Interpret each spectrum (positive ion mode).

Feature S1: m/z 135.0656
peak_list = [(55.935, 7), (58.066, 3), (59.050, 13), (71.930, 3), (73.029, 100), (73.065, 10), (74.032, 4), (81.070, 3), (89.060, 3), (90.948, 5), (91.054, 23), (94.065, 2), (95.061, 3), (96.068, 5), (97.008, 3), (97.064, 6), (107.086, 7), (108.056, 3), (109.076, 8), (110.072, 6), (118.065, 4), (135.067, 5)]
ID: C5H11O4+; most likely C5H10O4 as [M+H]+. No structure assigned. (p = 0.89). Eluted at 98 s.
Peak formulas, by exact mass: 73.065 C4H9O+ loss of CH2O3; 73.029 C3H5O2+ loss of C2H6O2; 59.050 C3H7O+ loss of C2H4O3

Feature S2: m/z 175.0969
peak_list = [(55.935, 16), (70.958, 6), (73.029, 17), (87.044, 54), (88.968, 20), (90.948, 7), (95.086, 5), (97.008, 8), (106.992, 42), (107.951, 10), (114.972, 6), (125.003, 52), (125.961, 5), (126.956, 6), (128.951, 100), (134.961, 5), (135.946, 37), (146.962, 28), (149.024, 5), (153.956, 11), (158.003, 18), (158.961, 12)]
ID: Tentative composition C8H15O4+. This spectrum alone may not be enough to confirm it. Much of the strong signal is not assigned to this ion. Eluted at 124 s.

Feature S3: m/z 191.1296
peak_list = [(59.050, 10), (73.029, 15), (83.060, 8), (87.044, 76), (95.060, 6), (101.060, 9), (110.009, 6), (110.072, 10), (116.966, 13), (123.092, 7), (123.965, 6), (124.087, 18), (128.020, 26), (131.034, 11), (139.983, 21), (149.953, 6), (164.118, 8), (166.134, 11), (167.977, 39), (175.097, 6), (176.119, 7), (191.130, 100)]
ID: Tentative composition C10H15N4+. This spectrum alone may not be enough to confirm it. Much of the strong signal is not assigned to this ion. Eluted at 111 s.

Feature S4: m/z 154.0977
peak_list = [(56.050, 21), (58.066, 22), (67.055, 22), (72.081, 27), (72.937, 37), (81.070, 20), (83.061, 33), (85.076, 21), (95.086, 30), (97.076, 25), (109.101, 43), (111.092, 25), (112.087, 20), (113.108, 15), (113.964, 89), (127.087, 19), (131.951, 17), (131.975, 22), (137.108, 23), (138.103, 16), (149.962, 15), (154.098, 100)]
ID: C7H12N3O+; most likely C7H11N3O as [M+H]+. No structure assigned. Eluted at 137 s.

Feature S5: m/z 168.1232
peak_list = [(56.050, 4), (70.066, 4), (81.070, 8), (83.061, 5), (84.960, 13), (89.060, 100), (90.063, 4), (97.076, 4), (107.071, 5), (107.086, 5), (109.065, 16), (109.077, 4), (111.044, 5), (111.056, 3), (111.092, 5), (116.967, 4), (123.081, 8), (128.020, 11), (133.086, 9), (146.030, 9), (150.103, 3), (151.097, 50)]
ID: Tentatively Triethylene glycol, OCCOCCOCCO or a related isomer (C6H14O4, [M+NH4]+). Class: Organooxygen compounds. (p = 0.52). Eluted at 144 s.
Ranked candidates for C6H14O4 [M+NH4]+: Triethylene glycol, OCCOCCOCCO 0.46; something else 0.54
Peak formulas, by exact mass: 151.097 C6H15O4+ loss of NH3; 133.086 C6H13O3+ loss of H2O + NH3; 107.071 C4H11O3+ loss of C2H7NO; 89.060 C4H9O2+ loss of C2H9NO2

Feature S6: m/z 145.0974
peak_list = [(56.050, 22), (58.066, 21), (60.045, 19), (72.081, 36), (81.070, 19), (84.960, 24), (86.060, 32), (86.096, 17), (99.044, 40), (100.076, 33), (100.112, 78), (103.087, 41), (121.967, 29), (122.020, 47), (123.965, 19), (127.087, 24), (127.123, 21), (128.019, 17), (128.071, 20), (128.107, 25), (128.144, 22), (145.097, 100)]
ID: C6H13N2O2+; most likely C6H12N2O2 as [M+H]+. No structure assigned. (p = 0.83). Eluted at 105 s.
Peak formulas, by exact mass: 145.097 C6H13N2O2+ (precursor); 128.071 C6H10NO2+ loss of NH3; 127.087 C6H11N2O+ loss of H2O; 103.087 C4H11N2O+ loss of C2H2O; 100.076 C5H10NO+ loss of CH3NO; 99.044 C5H7O2+ loss of CH6N2; 86.096 C5H12N+ loss of CHNO2; 86.060 C4H8NO+ loss of C2H5NO; 72.081 C4H10N+ loss of C2H3NO2; 60.045 C2H6NO+ loss of C4H7NO; 58.066 C3H8N+ loss of C3H5NO2; 56.050 C3H6N+ loss of C3H7NO2

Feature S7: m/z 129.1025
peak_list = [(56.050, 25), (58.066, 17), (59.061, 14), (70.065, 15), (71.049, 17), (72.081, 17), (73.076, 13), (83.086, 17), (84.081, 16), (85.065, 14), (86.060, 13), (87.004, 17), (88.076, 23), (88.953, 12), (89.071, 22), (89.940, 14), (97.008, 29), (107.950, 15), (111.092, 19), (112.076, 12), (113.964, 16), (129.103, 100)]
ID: Ion formula C6H13N2O+; adduct and structure open. (p = 0.99). Eluted at 120 s.
Peak formulas, by exact mass: 129.103 C6H13N2O+ (precursor); 112.076 C6H10NO+ loss of NH3; 111.092 C6H11N2+ loss of H2O; 89.071 C3H9N2O+ loss of C3H4; 88.076 C4H10NO+ loss of C2H3N; 86.060 C4H8NO+ loss of C2H5N; 85.065 C5H9O+ loss of CH4N2; 84.081 C5H10N+ loss of CH3NO; 73.076 C3H9N2+ loss of C3H4O; 72.081 C4H10N+ loss of C2H3NO; 71.049 C4H7O+ loss of C2H6N2; 70.065 C4H8N+ loss of C2H5NO; 59.061 C2H7N2+ loss of C4H6O; 58.066 C3H8N+ loss of C3H5NO; 56.050 C3H6N+ loss of C3H7NO

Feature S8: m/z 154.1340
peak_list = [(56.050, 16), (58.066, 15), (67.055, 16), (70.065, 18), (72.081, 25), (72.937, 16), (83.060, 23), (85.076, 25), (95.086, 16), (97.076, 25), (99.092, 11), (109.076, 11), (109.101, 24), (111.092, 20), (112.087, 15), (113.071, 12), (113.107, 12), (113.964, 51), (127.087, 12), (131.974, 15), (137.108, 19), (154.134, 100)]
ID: Tentative composition C8H16N3+. (p = 0.65). Eluted at 111 s.
Peak formulas, by exact mass: 154.134 C8H16N3+ (precursor); 137.108 C8H13N2+ loss of NH3; 113.107 C6H13N2+ loss of C2H3N; 112.087 C5H10N3+ loss of C3H6; 111.092 C6H11N2+ loss of C2H5N; 109.076 C6H9N2+ loss of C2H7N; 99.092 C5H11N2+ loss of C3H5N; 97.076 C5H9N2+ loss of C3H7N; 95.086 C7H11+ loss of CH5N3; 85.076 C4H9N2+ loss of C4H7N; 83.060 C4H7N2+ loss of C4H9N; 72.081 C4H10N+ loss of C4H6N2; 70.065 C4H8N+ loss of C4H8N2; 67.055 C5H7+ loss of C3H9N3; 58.066 C3H8N+ loss of C5H8N2; 56.050 C3H6N+ loss of C5H10N2

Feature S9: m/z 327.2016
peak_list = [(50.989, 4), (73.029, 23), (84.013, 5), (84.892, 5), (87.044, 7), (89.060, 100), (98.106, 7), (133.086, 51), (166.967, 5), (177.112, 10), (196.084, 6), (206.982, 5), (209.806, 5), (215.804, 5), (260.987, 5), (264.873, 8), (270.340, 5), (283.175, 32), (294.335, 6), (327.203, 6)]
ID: [M+H]+ of C14H30O8, probably heptaethylene glycol, OCCOCCOCCOCCOCCOCCOCCO. Class: Organooxygen compounds. (p = 0.82). Eluted at 96 s.
Ranked candidates for C14H30O8 [M+H]+: heptaethylene glycol, OCCOCCOCCOCCOCCOCCOCCO 0.82; something else 0.18
Peak formulas, by exact mass: 327.203 C14H31O8+ (precursor); 283.175 C12H27O7+ loss of C2H4O; 177.112 C8H17O4+ loss of C6H14O4; 133.086 C6H13O3+ loss of C8H18O5; 89.060 C4H9O2+; 87.044 C4H7O2+; 73.029 C3H5O2+

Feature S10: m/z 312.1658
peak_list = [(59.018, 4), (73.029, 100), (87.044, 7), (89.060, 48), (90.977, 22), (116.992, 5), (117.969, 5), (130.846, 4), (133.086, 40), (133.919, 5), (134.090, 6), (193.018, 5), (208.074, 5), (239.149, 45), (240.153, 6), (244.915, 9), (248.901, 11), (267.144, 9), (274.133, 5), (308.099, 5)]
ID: C12H26NO8+; most likely C12H22O8 as [M+NH4]+. No structure assigned. Class: Carboxylic acids and derivatives. (p = 0.73). Eluted at 141 s.
Ranked candidates for C12H22O8 [M+NH4]+: O=COCCOCCOCCOCCOCCOC=O (in silico) 0.18; something else 0.82
Peak formulas, by exact mass: 267.144 C11H23O7+ loss of CH3NO; 239.149 C10H23O6+ loss of C2H3NO2; 133.086 C6H13O3+ loss of C6H13NO5; 89.060 C4H9O2+; 87.044 C4H7O2+; 73.029 C3H5O2+

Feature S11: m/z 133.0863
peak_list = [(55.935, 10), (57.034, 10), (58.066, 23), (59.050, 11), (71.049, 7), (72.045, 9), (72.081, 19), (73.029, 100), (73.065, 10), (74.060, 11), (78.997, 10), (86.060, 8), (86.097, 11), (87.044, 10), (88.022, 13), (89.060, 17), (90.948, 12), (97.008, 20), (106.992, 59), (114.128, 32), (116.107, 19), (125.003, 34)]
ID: Fragments with one fitting formula: 89.060 C4H9O2+, 87.044 C4H7O2+, 86.060 C4H8NO+, 74.060 C3H8NO+, 73.065 C4H9O+, 73.029 C3H5O2+, 72.081 C4H10N+, 72.045 C3H6NO+, 71.049 C4H7O+, 59.050 C3H7O+, 58.066 C3H8N+, 57.034 C3H5O+. Eluted at 114 s.

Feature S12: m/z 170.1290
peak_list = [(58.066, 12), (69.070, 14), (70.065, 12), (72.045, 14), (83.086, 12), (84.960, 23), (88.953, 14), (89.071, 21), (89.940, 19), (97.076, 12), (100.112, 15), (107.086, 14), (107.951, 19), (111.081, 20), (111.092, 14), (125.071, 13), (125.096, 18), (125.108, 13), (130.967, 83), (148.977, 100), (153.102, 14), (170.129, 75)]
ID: Ion formula C8H16N3O+; adduct and structure open. Another ion of the same compound would help confirm this. Eluted at 123 s.

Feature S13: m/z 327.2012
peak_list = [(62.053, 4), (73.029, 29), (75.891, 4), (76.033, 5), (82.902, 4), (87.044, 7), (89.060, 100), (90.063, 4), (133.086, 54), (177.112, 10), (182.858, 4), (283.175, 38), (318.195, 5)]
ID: [M+H]+ of C14H30O8, probably heptaethylene glycol, OCCOCCOCCOCCOCCOCCOCCO. Class: Organooxygen compounds. (p = 0.83). Eluted at 149 s.
Ranked candidates for C14H30O8 [M+H]+: heptaethylene glycol, OCCOCCOCCOCCOCCOCCOCCO 0.83; something else 0.17
Peak formulas, by exact mass: 283.175 C12H27O7+ loss of C2H4O; 177.112 C8H17O4+ loss of C6H14O4; 133.086 C6H13O3+ loss of C8H18O5; 89.060 C4H9O2+; 87.044 C4H7O2+; 73.029 C3H5O2+

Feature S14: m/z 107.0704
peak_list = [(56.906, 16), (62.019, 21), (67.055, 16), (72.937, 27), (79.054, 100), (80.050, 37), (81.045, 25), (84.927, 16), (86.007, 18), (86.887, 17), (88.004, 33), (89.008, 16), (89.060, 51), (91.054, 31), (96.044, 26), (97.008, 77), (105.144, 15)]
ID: Ion formula C4H11O3+; adduct and structure open. Much of the strong signal is not assigned to this ion. Eluted at 114 s.

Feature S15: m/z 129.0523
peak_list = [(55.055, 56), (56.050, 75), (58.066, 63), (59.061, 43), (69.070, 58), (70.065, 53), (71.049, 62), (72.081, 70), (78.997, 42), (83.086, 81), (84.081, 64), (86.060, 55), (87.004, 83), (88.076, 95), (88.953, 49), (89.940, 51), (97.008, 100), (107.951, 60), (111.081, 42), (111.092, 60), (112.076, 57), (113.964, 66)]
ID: Fragments with one fitting formula: 59.061 C2H7N2+, 56.050 C3H6N+. Eluted at 138 s.

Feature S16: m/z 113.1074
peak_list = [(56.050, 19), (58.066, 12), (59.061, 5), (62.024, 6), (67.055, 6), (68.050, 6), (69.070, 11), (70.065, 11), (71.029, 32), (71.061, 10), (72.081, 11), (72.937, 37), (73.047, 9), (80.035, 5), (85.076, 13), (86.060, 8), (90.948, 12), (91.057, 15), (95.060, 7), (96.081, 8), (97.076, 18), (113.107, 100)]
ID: C6H13N2+; most likely C6H12N2 as [M+H]+. No structure assigned. Eluted at 105 s.

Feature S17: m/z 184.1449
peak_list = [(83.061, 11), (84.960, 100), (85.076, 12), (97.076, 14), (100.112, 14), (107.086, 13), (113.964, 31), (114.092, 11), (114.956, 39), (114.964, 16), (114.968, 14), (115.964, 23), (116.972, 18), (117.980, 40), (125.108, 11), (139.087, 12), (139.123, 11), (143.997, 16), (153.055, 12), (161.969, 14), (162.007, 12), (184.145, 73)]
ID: Tentative composition C9H18N3O+. This spectrum alone may not be enough to confirm it. Much of the strong signal is not assigned to this ion. Eluted at 108 s.

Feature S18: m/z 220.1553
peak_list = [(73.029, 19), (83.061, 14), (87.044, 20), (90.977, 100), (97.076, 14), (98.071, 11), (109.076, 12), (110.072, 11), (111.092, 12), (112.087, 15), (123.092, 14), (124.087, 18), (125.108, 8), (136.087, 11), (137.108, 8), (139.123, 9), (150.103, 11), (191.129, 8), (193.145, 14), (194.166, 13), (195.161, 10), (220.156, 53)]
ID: Losses from the precursor: HCN to 193.145. Fragments with one fitting formula: 150.103 C8H12N3+, 139.123 C8H15N2+, 137.108 C8H13N2+, 136.087 C7H10N3+, 125.108 C7H13N2+, 124.087 C6H10N3+, 123.092 C7H11N2+, 112.087 C5H10N3+, 111.092 C6H11N2+, 110.072 C5H8N3+, 109.076 C6H9N2+, 98.071 C4H8N3+, 97.076 C5H9N2+, 87.044 C4H7O2+, 83.061 C4H7N2+, 73.029 C3H5O2+. Eluted at 98 s.

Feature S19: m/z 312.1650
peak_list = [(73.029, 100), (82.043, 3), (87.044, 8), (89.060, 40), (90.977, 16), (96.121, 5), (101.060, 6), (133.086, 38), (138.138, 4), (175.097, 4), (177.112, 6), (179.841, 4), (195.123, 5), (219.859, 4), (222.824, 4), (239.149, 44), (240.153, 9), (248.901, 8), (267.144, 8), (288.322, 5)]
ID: C12H26NO8+; most likely C12H22O8 as [M+NH4]+. No structure assigned. Class: Carboxylic acids and derivatives. (p = 0.73). Eluted at 110 s.
Ranked candidates for C12H22O8 [M+NH4]+: O=COCCOCCOCCOCCOCCOC=O (in silico) 0.18; something else 0.82
Peak formulas, by exact mass: 267.144 C11H23O7+ loss of CH3NO; 239.149 C10H23O6+ loss of C2H3NO2; 195.123 C8H19O5+ loss of C4H7NO3; 177.112 C8H17O4+ loss of C4H9NO4; 175.097 C8H15O4+ loss of C4H11NO4; 133.086 C6H13O3+ loss of C6H13NO5; 101.060 C5H9O2+; 89.060 C4H9O2+; 87.044 C4H7O2+; 73.029 C3H5O2+

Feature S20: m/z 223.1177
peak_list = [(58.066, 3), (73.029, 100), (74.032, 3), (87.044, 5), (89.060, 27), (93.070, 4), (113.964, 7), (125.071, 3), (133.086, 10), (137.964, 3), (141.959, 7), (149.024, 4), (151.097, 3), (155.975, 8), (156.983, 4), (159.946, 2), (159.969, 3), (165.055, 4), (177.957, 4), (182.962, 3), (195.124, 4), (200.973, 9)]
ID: [M+H]+ of C9H18O6, probably 2-[2-[2-(2-hydroxyethoxy)ethoxy]ethoxy]ethyl formate, O=COCCOCCOCCOCCO. (p = 0.70). Eluted at 146 s.
Ranked candidates for C9H18O6 [M+H]+: 2-[2-[2-(2-hydroxyethoxy)ethoxy]ethoxy]ethyl formate, O=COCCOCCOCCOCCO 0.70; something else 0.30
Peak formulas, by exact mass: 195.124 C8H19O5+ loss of CO; 133.086 C6H13O3+ loss of C3H6O3; 89.060 C4H9O2+ loss of C5H10O4; 87.044 C4H7O2+ loss of C5H12O4; 73.029 C3H5O2+ loss of C6H14O4

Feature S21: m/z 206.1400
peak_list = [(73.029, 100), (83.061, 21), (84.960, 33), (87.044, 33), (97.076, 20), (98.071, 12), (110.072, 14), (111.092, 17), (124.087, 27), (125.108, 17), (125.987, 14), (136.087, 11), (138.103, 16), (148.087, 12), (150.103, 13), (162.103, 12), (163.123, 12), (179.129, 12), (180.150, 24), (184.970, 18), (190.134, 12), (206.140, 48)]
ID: Tentative composition C10H16N5+. This spectrum alone may not be enough to confirm it. Eluted at 100 s.

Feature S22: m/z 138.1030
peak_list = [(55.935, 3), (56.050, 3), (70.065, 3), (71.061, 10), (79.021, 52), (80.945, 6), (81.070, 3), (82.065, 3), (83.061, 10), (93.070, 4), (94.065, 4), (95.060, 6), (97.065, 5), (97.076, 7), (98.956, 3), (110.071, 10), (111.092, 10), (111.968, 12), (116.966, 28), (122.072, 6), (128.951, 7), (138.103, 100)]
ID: Tentative composition C7H12N3+. This spectrum alone may not be enough to confirm it. Eluted at 132 s.

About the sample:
Instrument: Q Exactive
Study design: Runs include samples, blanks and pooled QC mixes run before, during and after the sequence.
Method: start of sequence
Run type: pooled QC
Dataset: Laboratory UC Berkeley Metabolomics
